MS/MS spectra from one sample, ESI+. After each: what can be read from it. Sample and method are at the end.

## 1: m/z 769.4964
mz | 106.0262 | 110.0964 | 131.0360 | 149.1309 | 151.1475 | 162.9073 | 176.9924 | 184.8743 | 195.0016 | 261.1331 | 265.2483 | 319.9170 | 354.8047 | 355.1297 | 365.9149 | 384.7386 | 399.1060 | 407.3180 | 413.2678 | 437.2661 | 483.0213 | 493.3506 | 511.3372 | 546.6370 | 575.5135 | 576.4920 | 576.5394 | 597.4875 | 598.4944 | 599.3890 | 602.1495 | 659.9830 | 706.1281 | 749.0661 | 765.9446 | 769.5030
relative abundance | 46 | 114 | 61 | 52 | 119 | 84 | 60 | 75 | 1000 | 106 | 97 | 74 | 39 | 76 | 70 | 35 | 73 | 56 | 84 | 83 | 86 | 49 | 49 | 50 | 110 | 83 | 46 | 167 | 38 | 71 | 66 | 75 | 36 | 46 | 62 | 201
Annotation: Tentative composition C40H75NaO10P+. Observed at 8.5 min.
Peak formulas, by exact mass: 151.1475 C11H19+; 176.9924 C3H7NaO5P+; 195.0016 C3H9NaO6P+; 265.2483 C16H34NaO+; 407.3180 C25H43O4+; 511.3372 C25H52O8P+; 599.3890 C29H60O10P+; 769.5030 C40H75NaO10P+ (precursor)

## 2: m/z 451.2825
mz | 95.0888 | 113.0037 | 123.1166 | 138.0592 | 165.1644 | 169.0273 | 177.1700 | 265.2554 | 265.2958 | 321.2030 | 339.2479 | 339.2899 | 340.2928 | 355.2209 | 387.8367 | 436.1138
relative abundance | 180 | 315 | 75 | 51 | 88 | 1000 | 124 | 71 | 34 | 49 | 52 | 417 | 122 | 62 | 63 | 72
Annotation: Tentatively CCCCCCCCC=CCCCCCCCC(=O)OCC(O)COP(=O)(O)OC or a related isomer (C22H43O7P, [M+H]+). A better scan would help confirm this. Observed at 6.7 min.
Structure candidates for C22H43O7P [M+H]+, most likely first: CCCCCCCCC=CCCCCCCCC(=O)OCC(O)COP(=O)(O)OC (60%); CCCCCCCCC=CCCCCCCCC(=O)OC(CO)COP(=O)(O)OC (6%); something else (34%)
Peak formulas, by exact mass: 123.1166 C9H15+; 165.1644 C12H21+; 339.2899 C21H39O3+

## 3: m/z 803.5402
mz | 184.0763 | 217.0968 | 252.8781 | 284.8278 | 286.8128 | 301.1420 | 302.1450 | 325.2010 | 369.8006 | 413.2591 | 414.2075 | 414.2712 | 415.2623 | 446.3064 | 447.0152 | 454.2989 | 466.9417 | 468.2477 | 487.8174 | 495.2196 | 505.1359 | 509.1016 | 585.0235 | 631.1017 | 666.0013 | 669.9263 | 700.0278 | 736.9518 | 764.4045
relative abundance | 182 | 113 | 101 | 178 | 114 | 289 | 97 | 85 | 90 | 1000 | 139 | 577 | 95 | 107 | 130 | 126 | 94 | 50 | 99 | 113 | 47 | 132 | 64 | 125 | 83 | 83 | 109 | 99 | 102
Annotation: Tentative composition C48H76NaO8+. Some main peaks are unassigned, so the spectrum may be mixed. Observed at 8.5 min.

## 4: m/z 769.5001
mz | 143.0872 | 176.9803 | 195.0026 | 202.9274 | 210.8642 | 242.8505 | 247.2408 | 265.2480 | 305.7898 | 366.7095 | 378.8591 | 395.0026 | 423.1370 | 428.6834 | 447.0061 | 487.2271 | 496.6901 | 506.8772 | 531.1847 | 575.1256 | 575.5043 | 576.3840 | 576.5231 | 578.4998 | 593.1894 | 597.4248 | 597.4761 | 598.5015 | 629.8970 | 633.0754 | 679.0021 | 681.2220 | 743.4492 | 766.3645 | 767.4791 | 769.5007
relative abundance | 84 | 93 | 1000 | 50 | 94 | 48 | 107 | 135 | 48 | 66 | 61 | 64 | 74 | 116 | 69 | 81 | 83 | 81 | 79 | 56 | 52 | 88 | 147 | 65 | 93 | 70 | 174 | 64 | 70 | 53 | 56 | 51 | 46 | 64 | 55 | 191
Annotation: Tentative composition C40H75NaO10P+. Observed at 7.5 min.
Peak formulas, by exact mass: 195.0026 C3H9NaO6P+; 769.5007 C40H75NaO10P+ (precursor)

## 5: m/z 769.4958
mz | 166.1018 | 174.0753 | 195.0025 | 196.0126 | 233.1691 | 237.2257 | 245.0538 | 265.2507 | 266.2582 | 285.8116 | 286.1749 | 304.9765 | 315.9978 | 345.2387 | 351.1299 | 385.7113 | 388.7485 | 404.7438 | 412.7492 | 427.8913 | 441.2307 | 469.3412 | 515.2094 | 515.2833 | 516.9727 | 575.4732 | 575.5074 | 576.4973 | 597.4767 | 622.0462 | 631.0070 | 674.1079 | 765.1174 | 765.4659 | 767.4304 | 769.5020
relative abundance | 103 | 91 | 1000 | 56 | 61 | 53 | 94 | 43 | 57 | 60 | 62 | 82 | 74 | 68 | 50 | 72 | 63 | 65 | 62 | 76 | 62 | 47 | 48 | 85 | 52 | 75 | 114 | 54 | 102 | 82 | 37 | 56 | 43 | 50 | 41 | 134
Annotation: Tentative composition C40H75NaO10P+. Observed at 8.6 min.
Peak formulas, by exact mass: 195.0025 C3H9NaO6P+; 345.2387 C20H34NaO3+; 575.5074 C37H67O4+; 769.5020 C40H75NaO10P+ (precursor)

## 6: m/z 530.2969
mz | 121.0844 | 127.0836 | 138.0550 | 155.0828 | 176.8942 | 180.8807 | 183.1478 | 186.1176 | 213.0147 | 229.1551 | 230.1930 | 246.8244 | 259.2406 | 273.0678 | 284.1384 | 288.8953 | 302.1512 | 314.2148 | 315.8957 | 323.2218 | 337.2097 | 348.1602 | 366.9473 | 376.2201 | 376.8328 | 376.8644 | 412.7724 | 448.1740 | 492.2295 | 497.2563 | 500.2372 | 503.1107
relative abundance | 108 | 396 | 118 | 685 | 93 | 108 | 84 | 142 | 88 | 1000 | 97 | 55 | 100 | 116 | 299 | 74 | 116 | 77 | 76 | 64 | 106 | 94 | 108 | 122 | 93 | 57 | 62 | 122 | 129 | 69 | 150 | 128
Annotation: Tentative composition C27H40N5O6+. Observed at 3.5 min.
Structure candidates for C27H39N5O6 [M+H]+, most likely first: CCC(C)C(NC(=O)C1CCCN1C(=O)C(Cc1ccccc1)NC(=O)C1CCCN1C(=O)CN)C(=O)O (10%); CC=C(NC(=O)C(C)N)C(=O)NC(Cc1ccccc1)C(=O)N1CCCC1C(=O)NC(CC(C)C)C(=O)O (in silico) (5%); CC(C)CC(NC(=O)C1CCCN1C(=O)C(Cc1ccccc1)NC(=O)C1CCCN1C(=O)CN)C(=O)O (4%); something else (81%)
Peak formulas, by exact mass: 138.0550 C7H8NO2+; 155.0828 C7H11N2O2+; 213.0147 C7H5N2O6+; 229.1551 C11H21N2O3+; 259.2406 C19H31+; 284.1384 C16H18N3O2+; 302.1512 C16H20N3O3+; 376.2201 C15H30N5O6+

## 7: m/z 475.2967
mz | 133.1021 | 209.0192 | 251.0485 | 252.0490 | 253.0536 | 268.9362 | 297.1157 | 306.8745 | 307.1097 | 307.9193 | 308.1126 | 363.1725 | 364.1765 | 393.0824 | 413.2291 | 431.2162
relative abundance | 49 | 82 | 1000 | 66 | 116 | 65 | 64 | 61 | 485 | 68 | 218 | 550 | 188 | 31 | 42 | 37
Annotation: Likely formula C28H43O4P ([M+H]+, ion C28H44O4P+). Observed at 7.2 min.

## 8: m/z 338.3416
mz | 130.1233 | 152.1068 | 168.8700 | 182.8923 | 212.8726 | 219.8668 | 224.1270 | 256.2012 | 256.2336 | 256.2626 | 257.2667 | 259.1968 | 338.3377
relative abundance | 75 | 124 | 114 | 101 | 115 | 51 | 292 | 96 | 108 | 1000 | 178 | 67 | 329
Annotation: Ion formula C22H44NO+; adduct and structure open. A better scan would help confirm this. Observed at 8.3 min.

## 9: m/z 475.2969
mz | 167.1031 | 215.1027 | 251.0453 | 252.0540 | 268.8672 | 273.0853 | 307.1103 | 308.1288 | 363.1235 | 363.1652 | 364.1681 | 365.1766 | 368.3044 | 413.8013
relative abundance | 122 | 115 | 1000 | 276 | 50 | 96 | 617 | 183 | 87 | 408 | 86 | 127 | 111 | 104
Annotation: Likely formula C28H43O4P ([M+H]+, ion C28H44O4P+). Class: Organic phosphoric acids and derivatives. A better scan would help confirm this. Observed at 7.2 min.
Structure candidates for C28H43O4P [M+H]+, most likely first: bis(2,4-ditert-butylphenyl) hydrogen phosphate, CC(C)(C)c1ccc(OP(=O)(O)Oc2ccc(C(C)(C)C)cc2C(C)(C)C)c(C(C)(C)C)c1 (30%); bis(2,6-ditert-butylphenyl) hydrogen phosphate, CC(C)(C)c1cccc(C(C)(C)C)c1OP(=O)(O)Oc1c(C(C)(C)C)cccc1C(C)(C)C (6%); CC(C)(C)CC(C)(C)c1ccc(OP(=O)(O)Oc2ccc(C(C)(C)CC(C)(C)C)cc2)cc1 (3%); bis(3,5-ditert-butylphenyl) hydrogen phosphate, CC(C)(C)c1cc(OP(=O)(O)Oc2cc(C(C)(C)C)cc(C(C)(C)C)c2)cc(C(C)(C)C)c1 (3%); something else (58%)
Peak formulas, by exact mass: 251.0453 C12H12O4P+; 307.1103 C16H20O4P+

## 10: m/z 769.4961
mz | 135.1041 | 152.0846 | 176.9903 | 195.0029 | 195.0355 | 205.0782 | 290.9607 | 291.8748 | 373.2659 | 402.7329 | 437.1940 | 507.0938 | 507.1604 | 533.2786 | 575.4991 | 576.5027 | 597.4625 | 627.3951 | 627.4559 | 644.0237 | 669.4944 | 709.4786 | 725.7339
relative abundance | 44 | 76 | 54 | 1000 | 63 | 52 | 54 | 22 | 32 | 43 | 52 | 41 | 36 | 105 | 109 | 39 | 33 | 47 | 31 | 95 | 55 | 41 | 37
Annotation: Likely formula C40H75O10P ([M+Na]+, ion C40H75NaO10P+). Class: Glycerophospholipids. Observed at 8.1 min.
Peak formulas, by exact mass: 195.0029 C3H9NaO6P+; 627.3951 C32H61NaO8P+; 709.4786 C38H71NaO8P+ (loss of C2H4O2)

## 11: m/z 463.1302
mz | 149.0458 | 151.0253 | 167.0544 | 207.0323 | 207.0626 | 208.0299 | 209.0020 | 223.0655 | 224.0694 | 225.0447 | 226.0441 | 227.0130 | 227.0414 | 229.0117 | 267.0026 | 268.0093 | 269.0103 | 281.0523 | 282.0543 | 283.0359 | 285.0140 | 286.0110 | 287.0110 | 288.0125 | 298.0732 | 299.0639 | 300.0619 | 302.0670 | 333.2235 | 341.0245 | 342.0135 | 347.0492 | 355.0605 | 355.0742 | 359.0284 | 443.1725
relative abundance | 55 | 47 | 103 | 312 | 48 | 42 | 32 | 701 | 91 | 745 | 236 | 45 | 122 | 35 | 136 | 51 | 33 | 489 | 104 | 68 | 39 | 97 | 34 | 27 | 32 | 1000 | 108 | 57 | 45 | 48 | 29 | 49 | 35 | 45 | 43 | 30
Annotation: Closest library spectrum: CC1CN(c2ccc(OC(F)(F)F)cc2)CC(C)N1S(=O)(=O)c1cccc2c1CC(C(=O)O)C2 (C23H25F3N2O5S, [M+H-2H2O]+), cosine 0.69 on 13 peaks; too weak to name it. No formula scored well. Observed at 7.2 min.

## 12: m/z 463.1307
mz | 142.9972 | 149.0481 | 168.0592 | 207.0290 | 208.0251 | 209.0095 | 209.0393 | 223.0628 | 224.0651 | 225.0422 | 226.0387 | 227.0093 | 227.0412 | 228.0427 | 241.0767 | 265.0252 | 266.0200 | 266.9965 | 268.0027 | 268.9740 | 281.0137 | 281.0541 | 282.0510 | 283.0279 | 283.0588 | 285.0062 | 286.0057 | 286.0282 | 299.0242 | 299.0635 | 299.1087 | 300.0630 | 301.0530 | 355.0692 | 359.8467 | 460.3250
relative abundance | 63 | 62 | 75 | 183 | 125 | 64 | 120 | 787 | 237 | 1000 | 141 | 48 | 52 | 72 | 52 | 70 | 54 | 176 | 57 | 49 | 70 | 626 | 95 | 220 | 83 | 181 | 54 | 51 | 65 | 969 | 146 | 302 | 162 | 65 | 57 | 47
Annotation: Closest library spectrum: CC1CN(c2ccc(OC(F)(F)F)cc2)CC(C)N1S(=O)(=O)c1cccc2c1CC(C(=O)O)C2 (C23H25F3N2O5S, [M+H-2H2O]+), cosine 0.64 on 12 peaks; too weak to name it. No formula scored well. Low-mass fragments fit 142.9972 C5H3O5+. Observed at 7.2 min.

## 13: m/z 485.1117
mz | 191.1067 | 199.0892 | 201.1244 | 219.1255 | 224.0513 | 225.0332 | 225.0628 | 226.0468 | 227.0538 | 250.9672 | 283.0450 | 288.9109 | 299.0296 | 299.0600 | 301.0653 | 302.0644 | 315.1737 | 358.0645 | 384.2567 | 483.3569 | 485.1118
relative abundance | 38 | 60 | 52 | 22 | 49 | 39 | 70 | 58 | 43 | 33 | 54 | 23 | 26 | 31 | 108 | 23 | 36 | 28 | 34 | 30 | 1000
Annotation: Tentative composition C23H21F3N2NaO3S+. Another ion of the same compound would help confirm this. Observed at 7.2 min.

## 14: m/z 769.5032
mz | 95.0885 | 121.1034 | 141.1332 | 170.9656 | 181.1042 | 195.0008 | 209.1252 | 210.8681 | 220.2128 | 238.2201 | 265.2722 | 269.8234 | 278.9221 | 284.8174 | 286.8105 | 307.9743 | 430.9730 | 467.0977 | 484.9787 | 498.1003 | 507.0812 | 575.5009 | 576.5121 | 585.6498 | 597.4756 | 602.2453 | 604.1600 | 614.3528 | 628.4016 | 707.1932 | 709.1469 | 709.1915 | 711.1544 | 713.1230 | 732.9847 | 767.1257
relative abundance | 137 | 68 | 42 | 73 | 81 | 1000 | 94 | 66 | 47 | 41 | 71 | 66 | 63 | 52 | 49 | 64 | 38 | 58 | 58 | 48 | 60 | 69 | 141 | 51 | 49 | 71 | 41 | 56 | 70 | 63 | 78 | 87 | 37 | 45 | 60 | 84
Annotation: Tentative composition C40H75NaO10P+. Observed at 8.7 min.

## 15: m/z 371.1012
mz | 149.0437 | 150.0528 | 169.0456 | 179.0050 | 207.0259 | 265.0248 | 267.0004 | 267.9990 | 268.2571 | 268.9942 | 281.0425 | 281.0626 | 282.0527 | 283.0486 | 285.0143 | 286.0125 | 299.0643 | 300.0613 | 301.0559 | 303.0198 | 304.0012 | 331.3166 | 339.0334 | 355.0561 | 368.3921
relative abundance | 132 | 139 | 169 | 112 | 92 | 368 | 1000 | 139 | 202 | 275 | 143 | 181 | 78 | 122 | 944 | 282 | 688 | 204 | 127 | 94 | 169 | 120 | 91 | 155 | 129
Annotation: Reads as siloxane background ion. A better scan would help confirm this. Observed at 7.8 min.

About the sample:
Instrument: maXis
Study design: Oculina patagonica corals and the pathogens Vibrio mediterranei and Vibrio coralliilyticus were studied alone and together, in petri-dish cultures and in coral experiments at 20 and 28 °C. Corals were uninfected, infected, or exposed to vibrios enclosed in dialysis membranes. The aim was to see how Vibrio competition changes coral metabolomes.
Sample metadata: method: C18 reversed phase, ESI positive, maXis Q-TOF; run type: blank
Data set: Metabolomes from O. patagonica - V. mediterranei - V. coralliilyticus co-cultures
Tags: Coral, vibrio, Coral bleaching
MassIVE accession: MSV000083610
